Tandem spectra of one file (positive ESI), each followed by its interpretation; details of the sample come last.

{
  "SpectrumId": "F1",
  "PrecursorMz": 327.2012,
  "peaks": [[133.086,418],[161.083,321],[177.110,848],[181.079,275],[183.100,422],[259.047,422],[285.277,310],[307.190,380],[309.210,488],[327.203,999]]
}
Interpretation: Best ion formula, uncertain: C14H31O8+. Some main peaks are unassigned, so the spectrum may be mixed. RT 133 s.

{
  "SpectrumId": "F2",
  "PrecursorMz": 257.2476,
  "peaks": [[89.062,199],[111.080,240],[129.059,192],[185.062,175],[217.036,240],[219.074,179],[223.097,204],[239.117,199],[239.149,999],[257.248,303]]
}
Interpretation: Best ion formula, uncertain: C16H33O2+. This scan alone may not settle the call. Some main peaks are unassigned, so the spectrum may be mixed. RT 133 s.

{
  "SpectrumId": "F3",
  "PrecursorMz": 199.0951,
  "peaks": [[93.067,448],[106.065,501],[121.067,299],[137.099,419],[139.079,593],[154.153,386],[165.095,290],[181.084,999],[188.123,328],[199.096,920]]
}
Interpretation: Neutral losses: H2O to 181.084. Fragments with one fitting formula: 106.065 C7H8N+. RT 134 s.

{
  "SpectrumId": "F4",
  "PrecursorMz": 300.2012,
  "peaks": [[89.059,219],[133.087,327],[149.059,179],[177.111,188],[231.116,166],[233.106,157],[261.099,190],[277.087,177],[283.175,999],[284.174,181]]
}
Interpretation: Neutral losses: NH3 to 283.175. Fragments with one fitting formula: 89.059 C4H9O2+. RT 134 s.

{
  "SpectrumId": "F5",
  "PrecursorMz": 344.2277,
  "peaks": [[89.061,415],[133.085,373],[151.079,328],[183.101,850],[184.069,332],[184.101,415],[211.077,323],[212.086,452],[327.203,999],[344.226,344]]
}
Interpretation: Best ion formula, uncertain: C14H34NO8+. Another ion of the same compound would help confirm this. Some main peaks are unassigned, so the spectrum may be mixed. RT 134 s.

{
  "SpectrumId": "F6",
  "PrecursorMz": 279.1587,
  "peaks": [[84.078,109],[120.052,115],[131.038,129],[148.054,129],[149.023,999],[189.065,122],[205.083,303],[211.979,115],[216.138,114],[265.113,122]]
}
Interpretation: Likely formula C16H22O4 ([M+H]+, ion C16H23O4+). RT 135 s.

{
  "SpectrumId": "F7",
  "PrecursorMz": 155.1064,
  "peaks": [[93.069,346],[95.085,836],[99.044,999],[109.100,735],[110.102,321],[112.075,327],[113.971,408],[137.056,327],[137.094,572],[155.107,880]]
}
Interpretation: Composition C9H15O2+; not identified further. RT 135 s.

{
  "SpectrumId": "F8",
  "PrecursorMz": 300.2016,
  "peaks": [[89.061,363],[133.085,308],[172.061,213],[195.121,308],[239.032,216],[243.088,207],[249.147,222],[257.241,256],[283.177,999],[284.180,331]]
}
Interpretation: Best ion formula, uncertain: C12H30NO7+. Another ion of the same compound would help confirm this. Some main peaks are unassigned, so the spectrum may be mixed. RT 136 s.

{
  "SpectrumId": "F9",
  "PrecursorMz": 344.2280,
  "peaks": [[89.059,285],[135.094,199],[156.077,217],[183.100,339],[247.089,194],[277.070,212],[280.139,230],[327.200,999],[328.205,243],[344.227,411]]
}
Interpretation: Best ion formula, uncertain: C14H34NO8+. Another ion of the same compound would help confirm this. Some main peaks are unassigned, so the spectrum may be mixed. RT 136 s.

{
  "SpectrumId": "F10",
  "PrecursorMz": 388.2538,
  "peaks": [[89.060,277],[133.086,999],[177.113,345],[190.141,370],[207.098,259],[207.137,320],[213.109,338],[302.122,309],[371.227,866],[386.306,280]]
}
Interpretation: Likely Octaethylene glycol, OCCOCCOCCOCCOCCOCCOCCOCCO (C16H34O9, [M+NH4]+). Some main peaks are unassigned, so the spectrum may be mixed. RT 136 s.

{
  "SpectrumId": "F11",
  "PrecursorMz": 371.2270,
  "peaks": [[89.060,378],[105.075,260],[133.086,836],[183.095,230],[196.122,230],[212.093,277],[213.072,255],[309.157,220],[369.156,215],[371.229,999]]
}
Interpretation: Fragments with one fitting formula: 89.060 C4H9O2+. RT 138 s.

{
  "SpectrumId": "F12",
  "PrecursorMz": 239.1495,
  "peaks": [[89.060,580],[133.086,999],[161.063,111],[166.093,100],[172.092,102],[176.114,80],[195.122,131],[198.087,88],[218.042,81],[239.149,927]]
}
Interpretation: Tentatively pentaethylene glycol, OCCOCCOCCOCCOCCO or a related isomer (C10H22O6, [M+H]+). Estimated probability 0.57. RT 138 s.
Structure candidates for C10H22O6 [M+H]+, most likely first: 43% pentaethylene glycol, OCCOCCOCCOCCOCCO | 4% 2-[2-[1-[2-(2-hydroxyethoxy)ethoxy]ethoxy]ethoxy]ethanol, CC(OCCOCCO)OCCOCCO | 53% none of these
Peak assignments: 89.060: C4H9O2+ | 133.086: C6H13O3+ | 195.122: C8H19O5+ | 239.149: C10H23O6+ (precursor)

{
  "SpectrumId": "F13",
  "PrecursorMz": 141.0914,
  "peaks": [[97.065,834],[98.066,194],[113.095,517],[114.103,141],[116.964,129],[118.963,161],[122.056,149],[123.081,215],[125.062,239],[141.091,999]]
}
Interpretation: Composition C8H13O2+; not identified further. May be an in-source fragment. RT 139 s.

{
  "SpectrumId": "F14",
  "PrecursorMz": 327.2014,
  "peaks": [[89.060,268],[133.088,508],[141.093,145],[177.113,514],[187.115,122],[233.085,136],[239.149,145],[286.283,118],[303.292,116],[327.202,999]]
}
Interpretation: Tentatively heptaethylene glycol, OCCOCCOCCOCCOCCOCCOCCO (C14H30O8, [M+H]+). RT 139 s.

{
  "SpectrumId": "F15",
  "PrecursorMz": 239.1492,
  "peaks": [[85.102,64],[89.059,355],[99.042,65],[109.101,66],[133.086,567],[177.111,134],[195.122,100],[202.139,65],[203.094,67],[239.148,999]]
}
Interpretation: Fragments with one fitting formula: 109.101 C8H13+, 85.102 C6H13+. RT 140 s.

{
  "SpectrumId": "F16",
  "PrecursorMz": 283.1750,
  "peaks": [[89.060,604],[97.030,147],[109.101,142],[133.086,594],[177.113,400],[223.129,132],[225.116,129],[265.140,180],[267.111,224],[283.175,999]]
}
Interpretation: Tentatively Hexaethylene glycol, OCCOCCOCCOCCOCCOCCO (C12H26O7, [M+H]+). RT 140 s.

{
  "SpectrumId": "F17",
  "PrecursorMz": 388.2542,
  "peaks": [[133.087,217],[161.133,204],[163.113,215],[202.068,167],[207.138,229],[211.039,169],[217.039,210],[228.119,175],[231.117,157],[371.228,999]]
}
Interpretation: Best ion formula, uncertain: C16H38NO9+. The call may need more than this one scan. RT 140 s.

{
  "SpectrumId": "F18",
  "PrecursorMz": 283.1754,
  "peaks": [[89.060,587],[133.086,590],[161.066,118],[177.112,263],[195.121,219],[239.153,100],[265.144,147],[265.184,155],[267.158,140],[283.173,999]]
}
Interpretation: Tentatively Hexaethylene glycol, OCCOCCOCCOCCOCCOCCO (C12H26O7, [M+H]+). RT 141 s.

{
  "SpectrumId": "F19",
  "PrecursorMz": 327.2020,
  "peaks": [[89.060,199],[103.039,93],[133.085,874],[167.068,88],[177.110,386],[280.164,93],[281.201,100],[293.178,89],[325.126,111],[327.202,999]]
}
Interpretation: Tentatively heptaethylene glycol, OCCOCCOCCOCCOCCOCCOCCO (C14H30O8, [M+H]+). Estimated probability 0.62. RT 141 s.
Structure candidates for C14H30O8 [M+H]+, most likely first: 62% heptaethylene glycol, OCCOCCOCCOCCOCCOCCOCCO | 38% none of these
Peak assignments: 89.060: C4H9O2+ | 103.039: C4H7O3+ | 133.085: C6H13O3+ | 327.202: C14H31O8+ (precursor)

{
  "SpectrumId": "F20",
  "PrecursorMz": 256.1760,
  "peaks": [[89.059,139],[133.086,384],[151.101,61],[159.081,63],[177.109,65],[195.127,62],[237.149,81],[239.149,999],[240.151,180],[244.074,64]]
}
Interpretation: Best ion formula, uncertain: C10H26NO6+. Another ion of the same compound would help confirm this. Estimated probability 0.75. RT 141 s.
Peak assignments: 133.086: C6H13O3+ | 239.149: C10H23O6+

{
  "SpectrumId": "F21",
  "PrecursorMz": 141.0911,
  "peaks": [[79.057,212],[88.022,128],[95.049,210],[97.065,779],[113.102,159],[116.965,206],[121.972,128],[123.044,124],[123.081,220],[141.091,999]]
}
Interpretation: Composition C8H13O2+; not identified further. May be an in-source fragment. RT 142 s.

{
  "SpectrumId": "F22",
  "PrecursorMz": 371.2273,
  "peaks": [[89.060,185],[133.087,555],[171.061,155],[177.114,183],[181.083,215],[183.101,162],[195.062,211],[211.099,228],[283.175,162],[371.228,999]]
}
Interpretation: Best ion formula, uncertain: C16H35O9+. This scan alone may not settle the call. Some main peaks are unassigned, so the spectrum may be mixed. RT 142 s.

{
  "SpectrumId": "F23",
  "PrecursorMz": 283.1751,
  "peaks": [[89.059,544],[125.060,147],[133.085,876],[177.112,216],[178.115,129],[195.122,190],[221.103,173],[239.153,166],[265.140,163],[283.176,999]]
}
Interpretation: Tentatively Hexaethylene glycol, OCCOCCOCCOCCOCCOCCO (C12H26O7, [M+H]+). RT 142 s.

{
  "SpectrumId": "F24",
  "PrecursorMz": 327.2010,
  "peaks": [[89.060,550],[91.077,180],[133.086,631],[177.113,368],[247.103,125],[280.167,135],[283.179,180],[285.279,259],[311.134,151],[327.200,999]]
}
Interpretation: Fragments with one fitting formula: 133.086 C6H13O3+, 89.060 C4H9O2+. RT 142 s.

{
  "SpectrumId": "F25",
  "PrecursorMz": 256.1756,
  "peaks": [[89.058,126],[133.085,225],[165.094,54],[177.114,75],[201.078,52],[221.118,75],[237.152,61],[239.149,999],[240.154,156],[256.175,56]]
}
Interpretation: Best ion formula, uncertain: C10H26NO6+. Another ion of the same compound would help confirm this. Estimated probability 0.78. RT 143 s.
Peak assignments: 133.085: C6H13O3+ | 239.149: C10H23O6+ | 256.175: C10H26NO6+ (precursor)

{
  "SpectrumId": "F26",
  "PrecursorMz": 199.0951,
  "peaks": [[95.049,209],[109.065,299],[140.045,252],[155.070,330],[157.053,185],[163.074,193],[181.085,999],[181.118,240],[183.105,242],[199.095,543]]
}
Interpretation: Best ion formula, uncertain: C8H16NaO4+. This scan alone may not settle the call. RT 143 s.

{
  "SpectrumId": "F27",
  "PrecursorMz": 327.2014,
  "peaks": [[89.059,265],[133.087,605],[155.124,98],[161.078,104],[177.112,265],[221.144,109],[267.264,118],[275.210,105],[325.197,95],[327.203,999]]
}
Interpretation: Tentatively heptaethylene glycol, OCCOCCOCCOCCOCCOCCOCCO (C14H30O8, [M+H]+). RT 144 s.

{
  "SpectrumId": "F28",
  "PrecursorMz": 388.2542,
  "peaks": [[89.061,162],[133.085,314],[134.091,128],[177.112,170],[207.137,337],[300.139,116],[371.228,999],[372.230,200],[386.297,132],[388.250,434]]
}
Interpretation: Tentatively Octaethylene glycol, OCCOCCOCCOCCOCCOCCOCCOCCO (C16H34O9, [M+NH4]+). This scan alone may not settle the call. Estimated probability 0.60. RT 144 s.
Structure candidates for C16H34O9 [M+NH4]+, most likely first: 60% Octaethylene glycol, OCCOCCOCCOCCOCCOCCOCCOCCO | 40% none of these
Peak assignments: 89.061: C4H9O2+ | 177.112: C8H17O4+ | 207.137: C13H19O2+ | 371.228: C16H35O9+ | 388.250: C16H38NO9+ (precursor)

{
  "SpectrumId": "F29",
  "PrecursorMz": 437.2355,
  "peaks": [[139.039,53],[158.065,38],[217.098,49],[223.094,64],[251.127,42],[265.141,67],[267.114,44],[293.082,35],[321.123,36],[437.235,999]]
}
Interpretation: Best ion formula, uncertain: C18H38NaO10+. Another ion of the same compound would help confirm this. RT 144 s.

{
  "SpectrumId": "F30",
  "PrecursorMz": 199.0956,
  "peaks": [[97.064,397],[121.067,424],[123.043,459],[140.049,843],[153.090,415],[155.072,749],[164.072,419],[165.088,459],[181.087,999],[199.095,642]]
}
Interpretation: Neutral losses: CH2O2 to 153.090. RT 144 s.

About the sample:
Listed for the study as a whole: Homo sapiens, environmental samples
Instrument: maXis
Preparation in this study: Swab samples extracted and analysed by LC-MS/MS on a maXis QTOF instrument; samples run in 96-well plates.
This injection: material: house floor surface
Title: Amazon skin and environmental samples
Accession: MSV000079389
